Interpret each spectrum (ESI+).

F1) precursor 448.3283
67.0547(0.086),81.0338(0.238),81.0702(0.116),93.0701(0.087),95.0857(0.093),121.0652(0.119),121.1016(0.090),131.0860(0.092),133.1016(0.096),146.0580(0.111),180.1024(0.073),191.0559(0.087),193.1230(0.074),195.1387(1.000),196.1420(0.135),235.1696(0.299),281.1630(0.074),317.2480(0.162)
Ion C23H46NO7+, likely [M+NH4]+ of C23H42O7; structure open. Another ion of the same compound would help confirm this.
Annotated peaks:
  317.2480 = C21H33O2+ loss of C2H13NO5
  235.1696 = C15H23O2+
  195.1387 = C12H19O2+
  193.1230 = C12H17O2+
  191.0559 = C7H11O6+
  180.1024 = C10H14NO2+
  133.1016 = C10H13+
  131.0860 = C10H11+
  121.1016 = C9H13+
  121.0652 = C8H9O+
  95.0857 = C7H11+
  93.0701 = C7H9+
  81.0702 = C6H9+
  81.0338 = C5H5O+
  67.0547 = C5H7+

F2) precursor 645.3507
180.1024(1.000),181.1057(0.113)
Formula candidates: C33H49N4O9+ (score 0.21, explains 100%).

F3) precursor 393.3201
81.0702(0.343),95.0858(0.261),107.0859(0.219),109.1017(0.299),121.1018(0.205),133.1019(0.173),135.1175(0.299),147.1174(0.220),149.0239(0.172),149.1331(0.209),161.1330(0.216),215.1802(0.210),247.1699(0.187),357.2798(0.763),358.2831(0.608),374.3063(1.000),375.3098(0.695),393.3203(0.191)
Ion C24H42NO3+, likely [M+H]+ of C24H41NO3; structure open. Likely class: Steroids and steroid derivatives. The selected precursor is its M+1 isotope peak.

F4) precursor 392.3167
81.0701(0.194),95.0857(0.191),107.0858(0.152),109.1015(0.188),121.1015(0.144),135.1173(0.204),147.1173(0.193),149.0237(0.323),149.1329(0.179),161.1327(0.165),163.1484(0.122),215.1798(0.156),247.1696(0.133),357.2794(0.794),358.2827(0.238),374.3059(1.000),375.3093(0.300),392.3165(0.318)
Tentatively CC(CCC(=O)O)C1CCC2C3C(O)CC4CC(N)CCC4(C)C3CCC12C or a related isomer (C24H41NO3, [M+H]+). Likely class: Steroids and steroid derivatives.
Annotated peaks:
  392.3165 = precursor
  374.3059 = C24H40NO2+ loss of H2O
  357.2794 = C24H37O2+ loss of H2O + NH3
  247.1696 = C16H23O2+ loss of C8H19NO
  215.1798 = C16H23+ loss of C8H19NO3
  163.1484 = C12H19+
  161.1327 = C12H17+
  149.1329 = C11H17+
  149.0237 = C8H5O3+
  147.1173 = C11H15+
  135.1173 = C10H15+
  121.1015 = C9H13+
  109.1015 = C8H13+
  107.0858 = C8H11+
  95.0857 = C7H11+
  81.0701 = C6H9+
Ranked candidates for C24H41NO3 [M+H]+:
  CC(CCC(=O)O)C1CCC2C3C(O)CC4CC(N)CCC4(C)C3CCC12C 0.12
  CC(CCC(=O)O)C1CCC2C3CCC4CC(N)CCC4(C)C3CC(O)C12C 0.08
  not listed 0.80

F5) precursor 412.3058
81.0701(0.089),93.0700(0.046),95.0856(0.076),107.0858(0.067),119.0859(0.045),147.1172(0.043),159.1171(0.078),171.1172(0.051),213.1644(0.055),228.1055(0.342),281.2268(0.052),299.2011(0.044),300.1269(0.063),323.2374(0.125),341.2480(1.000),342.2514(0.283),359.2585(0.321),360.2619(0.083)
Tentatively Norcholic acid, CC(CC(=O)O)C1CCC2C3C(O)CC4CC(O)CCC4(C)C3CC(O)C12C (C23H38O5, [M+NH4]+). Likely class: Steroids and steroid derivatives.
Annotated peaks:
  359.2585 = C23H35O3+ loss of 2 H2O + NH3
  341.2480 = C23H33O2+ loss of H9NO3
  323.2374 = C23H31O+ loss of H11NO4
  299.2011 = C20H27O2+ loss of C3H15NO3
  281.2268 = C21H29+ loss of C2H13NO5
  213.1644 = C16H21+ loss of C7H21NO5
  171.1172 = C13H15+
  159.1171 = C12H15+
  147.1172 = C11H15+
  119.0859 = C9H11+
  107.0858 = C8H11+
  95.0856 = C7H11+
  93.0700 = C7H9+
  81.0701 = C6H9+
Ranked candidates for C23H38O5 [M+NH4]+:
  Norcholic acid, CC(CC(=O)O)C1CCC2C3C(O)CC4CC(O)CCC4(C)C3CC(O)C12C 0.52
  CC(CCC(=O)O)C1CCC2C1C(O)CC1C2C(O)CC2CC(O)CCC21C 0.08
  CC(CCC(=O)O)C1CCC2C3C(O)CC4CC(O)CCC4C3CC(O)C12C 0.05
  Noravicholic acid, CC(CC(=O)O)C1C(O)CC2C3C(O)CC4CC(O)CCC4(C)C3CCC21C 0.04
  CC(CCC(=O)O)C1C(O)CC2C1CCC1C2C(O)CC2CC(O)CCC21C 0.04
  not listed 0.27

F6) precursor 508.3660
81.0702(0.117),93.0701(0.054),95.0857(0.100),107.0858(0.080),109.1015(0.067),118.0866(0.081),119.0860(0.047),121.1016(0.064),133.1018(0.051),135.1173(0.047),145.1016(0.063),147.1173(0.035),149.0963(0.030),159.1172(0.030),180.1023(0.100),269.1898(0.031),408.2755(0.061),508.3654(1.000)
Fragments with one fitting formula: 159.1172 C12H15+, 149.0963 C10H13O+, 147.1173 C11H15+, 145.1016 C11H13+, 135.1173 C10H15+, 133.1018 C10H13+, 121.1016 C9H13+, 119.0860 C9H11+, 118.0866 C5H12NO2+, 109.1015 C8H13+, 107.0858 C8H11+, 95.0857 C7H11+, 93.0701 C7H9+, 81.0702 C6H9+.

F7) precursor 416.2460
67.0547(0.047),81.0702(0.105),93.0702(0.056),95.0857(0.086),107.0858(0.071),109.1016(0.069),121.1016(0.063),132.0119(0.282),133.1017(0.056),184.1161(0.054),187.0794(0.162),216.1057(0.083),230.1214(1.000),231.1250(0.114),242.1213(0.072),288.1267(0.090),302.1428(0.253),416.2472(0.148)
Fragments with one fitting formula: 133.1017 C10H13+, 121.1016 C9H13+, 109.1016 C8H13+, 107.0858 C8H11+, 95.0857 C7H11+, 93.0702 C7H9+, 81.0702 C6H9+. Formula candidates: C21H38NO5S+ (score 0.24, explains 95%).

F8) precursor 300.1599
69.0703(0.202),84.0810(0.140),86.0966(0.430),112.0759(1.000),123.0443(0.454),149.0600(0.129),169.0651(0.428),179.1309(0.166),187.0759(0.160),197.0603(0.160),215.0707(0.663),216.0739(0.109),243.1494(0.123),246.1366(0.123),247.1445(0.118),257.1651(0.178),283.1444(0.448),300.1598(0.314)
Tentatively O=C(C=CC=CC=Cc1ccc(O)c(O)c1)N1CCCCC1 (C18H21NO3, [M+H]+).
Annotated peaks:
  300.1598 = precursor
  215.0707 = C13H11O3+ loss of C5H11N
  197.0603 = C13H9O2+ loss of C5H13NO
  187.0759 = C12H11O2+ loss of C6H11NO
  179.1309 = C11H17NO+•
  169.0651 = C12H9O+ loss of C6H13NO2
  149.0600 = C9H9O2+ loss of C9H13NO
  123.0443 = C7H7O2+ loss of C11H15NO
  112.0759 = C6H10NO+ loss of C12H12O2
  86.0966 = C5H12N+
  84.0810 = C5H10N+
  69.0703 = C5H9+
Ranked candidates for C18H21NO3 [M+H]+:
  O=C(C=CC=CC=Cc1ccc(O)c(O)c1)N1CCCCC1 0.54
  not listed 0.46
